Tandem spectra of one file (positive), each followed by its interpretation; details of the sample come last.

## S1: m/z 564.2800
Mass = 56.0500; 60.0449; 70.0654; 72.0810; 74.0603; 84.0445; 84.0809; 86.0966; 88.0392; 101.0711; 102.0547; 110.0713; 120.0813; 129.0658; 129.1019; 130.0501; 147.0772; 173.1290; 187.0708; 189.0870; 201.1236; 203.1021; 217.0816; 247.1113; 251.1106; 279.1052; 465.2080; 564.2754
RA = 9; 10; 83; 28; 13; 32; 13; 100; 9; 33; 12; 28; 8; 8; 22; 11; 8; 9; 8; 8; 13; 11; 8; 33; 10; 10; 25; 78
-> Small ions: 130.0501 C5H8NO3+, 129.0658 C5H9N2O2+, 120.0813 C8H10N+, 110.0713 C5H8N3+, 102.0547 C4H8NO2+, 101.0711 C4H9N2O+, 88.0392 C3H6NO2+, 86.0966 C5H12N+, 84.0809 C5H10N+, 84.0445 C4H6NO+, 74.0603 C3H8NO+, 72.0810 C4H10N+, 70.0654 C4H8N+, 60.0449 C2H6NO+, 56.0500 C3H6N+. Possible markers: 110.0713 (histidine immonium), 86.0966 (leucine or isoleucine immonium), 84.0445 (glutamate or glutamine fragment). No formula scored well. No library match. Retention 0.9 min.

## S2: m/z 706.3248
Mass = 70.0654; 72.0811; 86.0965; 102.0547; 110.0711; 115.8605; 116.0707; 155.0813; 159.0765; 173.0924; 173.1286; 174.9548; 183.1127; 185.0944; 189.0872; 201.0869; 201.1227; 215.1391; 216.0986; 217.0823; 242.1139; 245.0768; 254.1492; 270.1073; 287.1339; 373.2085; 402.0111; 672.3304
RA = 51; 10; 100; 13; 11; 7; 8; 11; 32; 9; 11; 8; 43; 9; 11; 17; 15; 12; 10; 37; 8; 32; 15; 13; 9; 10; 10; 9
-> Small ions: 173.1286 C8H17N2O2+, 173.0924 C7H13N2O3+, 159.0765 C6H11N2O3+, 155.0813 C7H11N2O2+, 116.0707 C5H10NO2+, 110.0711 C5H8N3+, 102.0547 C4H8NO2+, 86.0965 C5H12N+, 72.0811 C4H10N+, 70.0654 C4H8N+. Possible markers: 86.0965 (leucine or isoleucine immonium), 70.0654 (proline immonium). No formula scored well. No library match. Retention 0.9 min.

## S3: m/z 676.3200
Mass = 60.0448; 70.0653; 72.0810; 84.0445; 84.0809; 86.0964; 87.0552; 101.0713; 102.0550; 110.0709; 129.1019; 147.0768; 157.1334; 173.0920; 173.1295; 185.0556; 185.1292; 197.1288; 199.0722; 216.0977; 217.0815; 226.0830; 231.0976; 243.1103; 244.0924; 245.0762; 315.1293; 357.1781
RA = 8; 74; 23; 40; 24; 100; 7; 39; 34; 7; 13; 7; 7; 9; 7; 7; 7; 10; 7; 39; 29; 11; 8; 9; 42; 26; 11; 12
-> Small ions: 173.0920 C7H13N2O3+, 157.1334 C8H17N2O+, 147.0768 C5H11N2O3+, 110.0709 C5H8N3+, 102.0550 C4H8NO2+, 101.0713 C4H9N2O+, 87.0552 C3H7N2O+, 86.0964 C5H12N+, 84.0809 C5H10N+, 84.0445 C4H6NO+, 72.0810 C4H10N+, 70.0653 C4H8N+, 60.0448 C2H6NO+. Possible markers: 86.0964 (leucine or isoleucine immonium), 84.0809 (lysine or pipecolate immonium), 84.0445 (glutamate or glutamine fragment). No formula scored well. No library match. Retention 0.9 min.

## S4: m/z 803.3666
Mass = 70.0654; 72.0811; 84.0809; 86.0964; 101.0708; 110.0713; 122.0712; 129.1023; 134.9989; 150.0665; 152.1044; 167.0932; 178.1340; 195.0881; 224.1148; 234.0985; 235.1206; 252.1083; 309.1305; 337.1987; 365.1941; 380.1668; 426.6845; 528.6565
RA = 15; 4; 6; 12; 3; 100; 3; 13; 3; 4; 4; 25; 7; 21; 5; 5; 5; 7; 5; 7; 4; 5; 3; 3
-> Small ions: 110.0713 C5H8N3+, 86.0964 C5H12N+, 84.0809 C5H10N+, 70.0654 C4H8N+. Possible markers: 110.0713 (histidine immonium), 70.0654 (proline immonium). No formula scored well. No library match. Retention 1.0 min.

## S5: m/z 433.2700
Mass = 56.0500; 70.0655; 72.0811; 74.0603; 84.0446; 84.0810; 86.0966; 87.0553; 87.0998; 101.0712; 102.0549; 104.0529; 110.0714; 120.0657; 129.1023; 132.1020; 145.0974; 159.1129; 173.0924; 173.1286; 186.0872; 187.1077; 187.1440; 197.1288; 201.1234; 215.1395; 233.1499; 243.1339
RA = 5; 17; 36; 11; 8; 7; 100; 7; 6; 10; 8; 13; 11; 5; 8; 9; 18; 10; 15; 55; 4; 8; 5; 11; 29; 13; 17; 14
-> Small ions: 173.1286 C8H17N2O2+, 173.0924 C7H13N2O3+, 159.1129 C7H15N2O2+, 145.0974 C6H13N2O2+, 132.1020 C6H14NO2+, 110.0714 C5H8N3+, 102.0549 C4H8NO2+, 101.0712 C4H9N2O+, 87.0553 C3H7N2O+, 86.0966 C5H12N+, 84.0810 C5H10N+, 84.0446 C4H6NO+, 74.0603 C3H8NO+, 72.0811 C4H10N+, 70.0655 C4H8N+. Possible markers: 86.0966 (leucine or isoleucine immonium), 70.0655 (proline immonium). Tentative formulas, best first: C24H37N2O5+ (92% of fragment height). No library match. Retention 1.1 min.

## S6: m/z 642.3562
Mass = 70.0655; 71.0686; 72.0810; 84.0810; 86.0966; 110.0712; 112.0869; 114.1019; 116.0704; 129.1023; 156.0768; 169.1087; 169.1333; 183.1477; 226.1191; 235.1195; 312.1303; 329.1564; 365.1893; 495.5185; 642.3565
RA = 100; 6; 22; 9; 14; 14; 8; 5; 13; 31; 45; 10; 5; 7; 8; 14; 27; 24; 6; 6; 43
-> Small ions: 156.0768 C6H10N3O2+, 116.0704 C5H10NO2+, 114.1019 C5H12N3+, 112.0869 C5H10N3+, 110.0712 C5H8N3+, 86.0966 C5H12N+, 84.0810 C5H10N+, 72.0810 C4H10N+, 70.0655 C4H8N+. Possible markers: 70.0655 (proline immonium). No formula scored well. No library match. Retention 1.3 min.

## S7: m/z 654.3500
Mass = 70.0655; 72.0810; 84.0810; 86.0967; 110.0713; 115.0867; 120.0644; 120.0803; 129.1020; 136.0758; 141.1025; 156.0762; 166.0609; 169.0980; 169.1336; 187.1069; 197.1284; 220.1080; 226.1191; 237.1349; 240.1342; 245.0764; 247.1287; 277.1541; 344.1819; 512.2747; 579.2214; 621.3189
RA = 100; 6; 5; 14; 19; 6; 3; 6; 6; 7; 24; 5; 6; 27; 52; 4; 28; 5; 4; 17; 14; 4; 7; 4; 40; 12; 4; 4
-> Tentative composition C34H48N5O8+. Retention 1.3 min.
Peaks:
70.0655: C4H8N+
72.0810: C4H10N+
84.0810: C5H10N+
86.0967: C5H12N+
110.0713: C5H8N3+
115.0867: C5H11N2O+
120.0803: C8H10N+
136.0758: C8H10NO+
141.1025: C7H13N2O+
156.0762: C6H10N3O2+
166.0609: C7H8N3O2+
169.0980: C8H13N2O2+
169.1336: C9H17N2O+
197.1284: C10H17N2O2+
220.1080: C11H14N3O2+
226.1191: C10H16N3O3+
237.1349: C11H17N4O2+
240.1342: C11H18N3O3+
247.1287: C10H19N2O5+
344.1819: C15H26N3O6+
512.2747: C28H38N3O6+

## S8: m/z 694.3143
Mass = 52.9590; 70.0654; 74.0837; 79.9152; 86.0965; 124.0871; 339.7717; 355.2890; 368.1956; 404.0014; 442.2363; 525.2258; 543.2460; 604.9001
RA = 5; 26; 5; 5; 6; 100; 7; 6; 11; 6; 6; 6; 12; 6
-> Ion C32H45N7NaO9+, likely [M+Na]+ of C32H45N7O9; structure open. Another ion of the same compound would help confirm this. Retention 1.3 min.
Peaks:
70.0654: C4H8N+
86.0965: C5H12N+
124.0871: C6H10N3+

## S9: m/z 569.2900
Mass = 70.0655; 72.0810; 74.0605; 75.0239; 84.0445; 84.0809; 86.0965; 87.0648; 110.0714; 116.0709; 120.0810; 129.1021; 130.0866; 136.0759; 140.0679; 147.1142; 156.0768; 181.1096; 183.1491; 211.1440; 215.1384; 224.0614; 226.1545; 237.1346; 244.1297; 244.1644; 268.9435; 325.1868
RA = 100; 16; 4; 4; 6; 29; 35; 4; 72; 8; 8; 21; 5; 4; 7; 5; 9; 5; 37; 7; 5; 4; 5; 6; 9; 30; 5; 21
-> Small ions: 156.0768 C6H10N3O2+, 130.0866 C6H12NO2+, 120.0810 C8H10N+, 116.0709 C5H10NO2+, 110.0714 C5H8N3+, 86.0965 C5H12N+, 84.0809 C5H10N+, 84.0445 C4H6NO+, 72.0810 C4H10N+, 70.0655 C4H8N+. Possible markers: 110.0714 (histidine immonium), 86.0965 (leucine or isoleucine immonium), 84.0809 (lysine or pipecolate immonium). Tentative formulas, best first: C23H42N6NaO9+ (100% of fragment height). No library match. Retention 1.4 min.

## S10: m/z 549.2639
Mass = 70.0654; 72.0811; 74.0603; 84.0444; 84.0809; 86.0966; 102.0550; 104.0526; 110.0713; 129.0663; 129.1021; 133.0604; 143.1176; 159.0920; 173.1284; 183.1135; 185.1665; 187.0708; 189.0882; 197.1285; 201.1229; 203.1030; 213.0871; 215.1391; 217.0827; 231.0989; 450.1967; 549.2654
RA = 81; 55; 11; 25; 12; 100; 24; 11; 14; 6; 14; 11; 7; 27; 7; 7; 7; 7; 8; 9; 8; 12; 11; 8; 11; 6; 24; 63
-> Small ions: 173.1284 C8H17N2O2+, 159.0920 C10H11N2+, 129.0663 C5H9N2O2+, 110.0713 C5H8N3+, 102.0550 C4H8NO2+, 86.0966 C5H12N+, 84.0809 C5H10N+, 84.0444 C4H6NO+, 74.0603 C3H8NO+, 72.0811 C4H10N+, 70.0654 C4H8N+. Possible markers: 159.0920 (tryptophan immonium), 86.0966 (leucine or isoleucine immonium), 84.0444 (glutamate or glutamine fragment). Tentative formulas, best first: C24H41N2O12+ (89% of fragment height). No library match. Retention 1.4 min.

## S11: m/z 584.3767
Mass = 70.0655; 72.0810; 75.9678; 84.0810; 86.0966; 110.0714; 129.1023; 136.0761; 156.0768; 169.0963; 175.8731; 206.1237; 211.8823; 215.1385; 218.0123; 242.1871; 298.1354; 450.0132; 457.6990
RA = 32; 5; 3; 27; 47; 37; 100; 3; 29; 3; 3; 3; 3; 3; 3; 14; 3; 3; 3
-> Small ions: 156.0768 C6H10N3O2+, 110.0714 C5H8N3+, 86.0966 C5H12N+, 84.0810 C5H10N+, 70.0655 C4H8N+. Possible markers: 110.0714 (histidine immonium), 86.0966 (leucine or isoleucine immonium), 84.0810 (lysine or pipecolate immonium). No formula scored well. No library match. Retention 1.5 min.

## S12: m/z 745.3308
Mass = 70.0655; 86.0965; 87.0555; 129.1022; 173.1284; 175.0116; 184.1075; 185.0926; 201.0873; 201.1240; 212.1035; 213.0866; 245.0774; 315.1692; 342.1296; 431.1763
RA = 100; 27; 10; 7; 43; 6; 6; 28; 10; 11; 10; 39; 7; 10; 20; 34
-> Small ions: 173.1284 C8H17N2O2+, 87.0555 C3H7N2O+, 86.0965 C5H12N+, 70.0655 C4H8N+. Possible markers: 86.0965 (leucine or isoleucine immonium), 70.0655 (proline immonium). Tentative formulas, best first: C39H50N2NaO11+ (100% of fragment height). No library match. Retention 1.5 min.

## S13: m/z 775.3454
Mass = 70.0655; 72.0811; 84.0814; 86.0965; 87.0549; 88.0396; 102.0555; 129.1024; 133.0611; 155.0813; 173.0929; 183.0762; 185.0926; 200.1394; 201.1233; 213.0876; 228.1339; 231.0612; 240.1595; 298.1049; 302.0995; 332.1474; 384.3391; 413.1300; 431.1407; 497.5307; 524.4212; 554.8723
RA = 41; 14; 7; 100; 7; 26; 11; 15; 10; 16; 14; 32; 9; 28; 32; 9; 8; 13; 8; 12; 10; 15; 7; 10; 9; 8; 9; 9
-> Small ions: 155.0813 C7H11N2O2+, 102.0555 C4H8NO2+, 88.0396 C3H6NO2+, 87.0549 C3H7N2O+, 86.0965 C5H12N+, 84.0814 C5H10N+, 72.0811 C4H10N+, 70.0655 C4H8N+. Possible markers: 86.0965 (leucine or isoleucine immonium), 70.0655 (proline immonium). No formula scored well. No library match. Retention 1.8 min.

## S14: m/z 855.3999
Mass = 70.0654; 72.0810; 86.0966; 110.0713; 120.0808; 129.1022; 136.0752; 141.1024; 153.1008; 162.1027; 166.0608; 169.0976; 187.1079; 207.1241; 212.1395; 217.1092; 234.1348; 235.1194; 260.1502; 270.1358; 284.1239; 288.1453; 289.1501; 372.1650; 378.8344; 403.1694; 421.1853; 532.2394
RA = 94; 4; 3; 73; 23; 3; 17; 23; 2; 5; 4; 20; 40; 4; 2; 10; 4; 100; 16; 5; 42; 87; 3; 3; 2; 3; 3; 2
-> Small ions: 169.0976 C8H13N2O2+, 141.1024 C7H13N2O+, 120.0808 C8H10N+, 110.0713 C5H8N3+, 70.0654 C4H8N+. Possible markers: 120.0808 (phenylalanine immonium), 110.0713 (histidine immonium), 70.0654 (proline immonium). No formula scored well. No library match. Retention 2.1 min.

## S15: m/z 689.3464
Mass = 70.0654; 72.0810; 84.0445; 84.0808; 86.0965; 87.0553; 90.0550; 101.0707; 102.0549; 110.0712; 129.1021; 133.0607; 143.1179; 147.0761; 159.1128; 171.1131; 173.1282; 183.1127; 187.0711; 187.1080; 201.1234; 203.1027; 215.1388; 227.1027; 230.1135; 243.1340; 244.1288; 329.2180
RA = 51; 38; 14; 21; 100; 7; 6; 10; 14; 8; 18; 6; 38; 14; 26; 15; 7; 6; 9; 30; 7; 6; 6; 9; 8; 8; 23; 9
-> Small ions: 171.1131 C8H15N2O2+, 159.1128 C7H15N2O2+, 147.0761 C5H11N2O3+, 143.1179 C7H15N2O+, 110.0712 C5H8N3+, 102.0549 C4H8NO2+, 101.0707 C4H9N2O+, 90.0550 C3H8NO2+, 87.0553 C3H7N2O+, 86.0965 C5H12N+, 84.0808 C5H10N+, 84.0445 C4H6NO+, 72.0810 C4H10N+, 70.0654 C4H8N+. Possible markers: 86.0965 (leucine or isoleucine immonium), 84.0808 (lysine or pipecolate immonium), 70.0654 (proline immonium). No formula scored well. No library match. Retention 2.2 min.

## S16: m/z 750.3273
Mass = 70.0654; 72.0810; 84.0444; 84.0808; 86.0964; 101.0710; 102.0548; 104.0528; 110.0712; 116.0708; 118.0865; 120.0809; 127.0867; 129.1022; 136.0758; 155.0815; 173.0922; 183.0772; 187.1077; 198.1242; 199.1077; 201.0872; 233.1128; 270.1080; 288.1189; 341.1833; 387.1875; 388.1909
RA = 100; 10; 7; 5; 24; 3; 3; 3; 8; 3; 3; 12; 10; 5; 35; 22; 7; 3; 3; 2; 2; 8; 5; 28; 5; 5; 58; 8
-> Small ions: 173.0922 C7H13N2O3+, 155.0815 C7H11N2O2+, 136.0758 C8H10NO+, 127.0867 C6H11N2O+, 120.0809 C8H10N+, 110.0712 C5H8N3+, 86.0964 C5H12N+, 84.0444 C4H6NO+, 72.0810 C4H10N+, 70.0654 C4H8N+. Possible markers: 136.0758 (tyrosine immonium), 86.0964 (leucine or isoleucine immonium), 70.0654 (proline immonium). No formula scored well. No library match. Retention 2.4 min.

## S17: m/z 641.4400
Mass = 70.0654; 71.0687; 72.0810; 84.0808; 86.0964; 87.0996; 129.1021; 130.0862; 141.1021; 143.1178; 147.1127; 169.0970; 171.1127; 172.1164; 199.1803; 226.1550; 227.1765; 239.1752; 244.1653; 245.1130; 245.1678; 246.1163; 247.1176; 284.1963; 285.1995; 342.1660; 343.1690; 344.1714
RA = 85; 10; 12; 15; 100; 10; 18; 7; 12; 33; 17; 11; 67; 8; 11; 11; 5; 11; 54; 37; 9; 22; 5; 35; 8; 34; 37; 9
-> Small ions: 171.1127 C8H15N2O2+, 169.0970 C8H13N2O2+, 147.1127 C6H15N2O2+, 143.1178 C7H15N2O+, 141.1021 C7H13N2O+, 130.0862 C6H12NO2+, 86.0964 C5H12N+, 84.0808 C5H10N+, 72.0810 C4H10N+, 70.0654 C4H8N+. Possible markers: 86.0964 (leucine or isoleucine immonium), 84.0808 (lysine or pipecolate immonium), 70.0654 (proline immonium). No formula scored well. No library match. Retention 2.5 min.

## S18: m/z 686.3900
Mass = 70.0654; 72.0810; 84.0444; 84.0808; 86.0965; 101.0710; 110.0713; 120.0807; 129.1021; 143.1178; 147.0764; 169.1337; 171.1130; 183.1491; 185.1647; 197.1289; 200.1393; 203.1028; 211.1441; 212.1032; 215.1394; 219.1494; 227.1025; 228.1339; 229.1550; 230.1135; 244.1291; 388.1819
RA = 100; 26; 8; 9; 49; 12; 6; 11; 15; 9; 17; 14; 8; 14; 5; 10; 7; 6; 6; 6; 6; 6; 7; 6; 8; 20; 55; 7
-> Small ions: 171.1130 C8H15N2O2+, 169.1337 C9H17N2O+, 147.0764 C5H11N2O3+, 143.1178 C7H15N2O+, 120.0807 C8H10N+, 110.0713 C5H8N3+, 101.0710 C4H9N2O+, 86.0965 C5H12N+, 84.0808 C5H10N+, 84.0444 C4H6NO+, 72.0810 C4H10N+, 70.0654 C4H8N+. Possible markers: 86.0965 (leucine or isoleucine immonium), 70.0654 (proline immonium). No formula scored well. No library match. Retention 2.7 min.

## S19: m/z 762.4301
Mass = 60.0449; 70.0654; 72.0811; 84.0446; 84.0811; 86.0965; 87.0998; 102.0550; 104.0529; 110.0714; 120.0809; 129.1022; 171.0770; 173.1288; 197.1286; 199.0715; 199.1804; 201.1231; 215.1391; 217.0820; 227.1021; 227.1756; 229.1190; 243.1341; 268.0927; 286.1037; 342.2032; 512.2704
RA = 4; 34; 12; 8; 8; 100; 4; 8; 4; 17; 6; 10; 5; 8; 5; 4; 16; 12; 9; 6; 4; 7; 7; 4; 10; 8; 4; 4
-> Small ions: 173.1288 C8H17N2O2+, 120.0809 C8H10N+, 110.0714 C5H8N3+, 102.0550 C4H8NO2+, 86.0965 C5H12N+, 84.0811 C5H10N+, 84.0446 C4H6NO+, 72.0811 C4H10N+, 70.0654 C4H8N+. Possible markers: 110.0714 (histidine immonium), 86.0965 (leucine or isoleucine immonium), 70.0654 (proline immonium). No formula scored well. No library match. Retention 2.7 min.

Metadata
Organism: Mus musculus
MS platform: Q Exactive
Preparation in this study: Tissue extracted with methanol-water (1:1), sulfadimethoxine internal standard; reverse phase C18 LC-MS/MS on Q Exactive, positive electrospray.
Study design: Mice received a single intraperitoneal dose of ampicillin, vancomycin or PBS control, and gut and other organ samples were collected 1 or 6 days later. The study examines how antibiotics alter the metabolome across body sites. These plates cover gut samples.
Extract: methanol-water (1:1)
Material: duodenum
Method: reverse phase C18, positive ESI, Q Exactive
Study: ABX 3D Mouse Plates 1-16
Tags: 3DMouse
MassIVE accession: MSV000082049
